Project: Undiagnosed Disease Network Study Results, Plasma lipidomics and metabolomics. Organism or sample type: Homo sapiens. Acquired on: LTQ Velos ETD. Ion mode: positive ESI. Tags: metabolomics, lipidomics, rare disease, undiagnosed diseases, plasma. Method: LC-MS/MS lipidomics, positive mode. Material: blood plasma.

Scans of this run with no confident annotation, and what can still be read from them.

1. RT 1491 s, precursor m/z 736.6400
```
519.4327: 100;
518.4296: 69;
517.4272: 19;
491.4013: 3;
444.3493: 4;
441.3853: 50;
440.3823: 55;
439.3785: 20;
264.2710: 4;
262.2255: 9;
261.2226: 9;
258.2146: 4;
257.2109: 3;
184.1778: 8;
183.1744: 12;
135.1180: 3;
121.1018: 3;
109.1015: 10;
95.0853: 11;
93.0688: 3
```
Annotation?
By mass alone: 109.1015 C8H13+, 95.0853 C7H11+. No confident formula. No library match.

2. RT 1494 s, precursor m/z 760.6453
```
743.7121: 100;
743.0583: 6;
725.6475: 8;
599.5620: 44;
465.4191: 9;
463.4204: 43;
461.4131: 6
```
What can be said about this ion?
Composition C47H86NO6+; not identified further. A better scan would help confirm this. Some main peaks are unassigned, so the spectrum may be mixed.

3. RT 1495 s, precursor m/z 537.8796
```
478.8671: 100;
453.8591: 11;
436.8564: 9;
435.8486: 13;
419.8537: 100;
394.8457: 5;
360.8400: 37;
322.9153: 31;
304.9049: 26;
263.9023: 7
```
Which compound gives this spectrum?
Reads as inorganic or metal-containing ion.

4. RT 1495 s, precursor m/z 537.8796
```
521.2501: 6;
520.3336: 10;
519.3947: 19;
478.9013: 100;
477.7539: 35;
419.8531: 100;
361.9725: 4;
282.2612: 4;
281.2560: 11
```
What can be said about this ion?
Reads as inorganic or metal-containing ion. A better scan would help confirm this.

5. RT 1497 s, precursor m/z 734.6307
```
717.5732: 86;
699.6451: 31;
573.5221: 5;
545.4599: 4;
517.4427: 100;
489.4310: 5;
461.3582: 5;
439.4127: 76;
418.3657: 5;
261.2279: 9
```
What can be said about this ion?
Composition C45H84NO6+; not identified further. A better scan would help confirm this.

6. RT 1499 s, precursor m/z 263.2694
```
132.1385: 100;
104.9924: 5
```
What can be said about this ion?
Ion formula probably C14H35N2O2+.
Assigned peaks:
132.1385 C7H18NO+

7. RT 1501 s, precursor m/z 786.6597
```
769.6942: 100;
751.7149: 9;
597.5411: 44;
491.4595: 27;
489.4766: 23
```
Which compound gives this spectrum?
Composition C49H88NO6+; not identified further. A better scan would help confirm this. Some main peaks are unassigned, so the spectrum may be mixed.

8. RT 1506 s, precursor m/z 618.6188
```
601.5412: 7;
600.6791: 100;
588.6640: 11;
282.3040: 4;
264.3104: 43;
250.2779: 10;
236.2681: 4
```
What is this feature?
Composition C41H80NO2+; not identified further. A better scan would help confirm this. Some main peaks are unassigned, so the spectrum may be mixed.

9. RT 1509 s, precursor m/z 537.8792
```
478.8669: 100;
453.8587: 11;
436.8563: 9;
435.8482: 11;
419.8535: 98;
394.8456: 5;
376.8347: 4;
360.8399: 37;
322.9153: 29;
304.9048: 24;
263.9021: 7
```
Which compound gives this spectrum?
Reads as inorganic or metal-containing ion.

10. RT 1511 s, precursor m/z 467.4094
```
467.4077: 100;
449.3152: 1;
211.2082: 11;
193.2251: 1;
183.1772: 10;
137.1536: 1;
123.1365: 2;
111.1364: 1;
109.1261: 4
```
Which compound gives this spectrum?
Ion formula probably C29H55O4+. Possibly formed in the source.

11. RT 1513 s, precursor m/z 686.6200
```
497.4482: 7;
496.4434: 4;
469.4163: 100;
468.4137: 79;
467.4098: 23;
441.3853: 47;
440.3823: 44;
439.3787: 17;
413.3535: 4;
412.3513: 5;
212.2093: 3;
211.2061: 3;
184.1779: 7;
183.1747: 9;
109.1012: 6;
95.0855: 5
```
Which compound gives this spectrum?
Composition C41H82NO6+; not identified further. What was isolated is the M+2 isotope of that ion.

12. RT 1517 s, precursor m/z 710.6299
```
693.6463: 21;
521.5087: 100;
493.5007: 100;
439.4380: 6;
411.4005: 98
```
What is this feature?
Composition C43H84NO6+; not identified further. A better scan would help confirm this.

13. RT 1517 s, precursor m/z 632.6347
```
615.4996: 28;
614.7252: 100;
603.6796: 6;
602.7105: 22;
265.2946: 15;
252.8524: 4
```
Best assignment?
Ion formula probably C42H82NO2+. A better scan would help confirm this. Some main peaks are unassigned, so the spectrum may be mixed.

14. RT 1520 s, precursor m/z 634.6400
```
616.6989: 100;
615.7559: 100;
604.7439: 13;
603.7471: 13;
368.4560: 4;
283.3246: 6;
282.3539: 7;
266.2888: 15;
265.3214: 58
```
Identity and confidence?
Ion formula probably C42H82NO2+. What was isolated is the M+2 isotope of that ion.

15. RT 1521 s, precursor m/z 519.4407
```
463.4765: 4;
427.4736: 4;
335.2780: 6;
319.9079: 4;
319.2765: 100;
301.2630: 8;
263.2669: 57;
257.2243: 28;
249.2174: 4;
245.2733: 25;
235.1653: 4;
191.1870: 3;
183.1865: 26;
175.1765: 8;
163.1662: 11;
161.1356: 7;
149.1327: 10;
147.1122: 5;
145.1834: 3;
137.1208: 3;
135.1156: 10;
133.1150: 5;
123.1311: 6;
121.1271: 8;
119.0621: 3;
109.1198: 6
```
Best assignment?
Composition C33H59O4+; not identified further. A better scan would help confirm this.

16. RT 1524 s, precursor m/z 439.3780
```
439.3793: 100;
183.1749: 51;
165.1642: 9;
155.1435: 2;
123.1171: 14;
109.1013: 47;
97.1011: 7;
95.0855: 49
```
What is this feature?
Ion formula probably C27H51O4+. Class: Glycerolipids.
Assigned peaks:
439.3793 C27H51O4+ precursor
183.1749 C12H23O+
165.1642 C12H21+
123.1171 C9H15+
109.1013 C8H13+
97.1011 C7H13+
95.0855 C7H11+
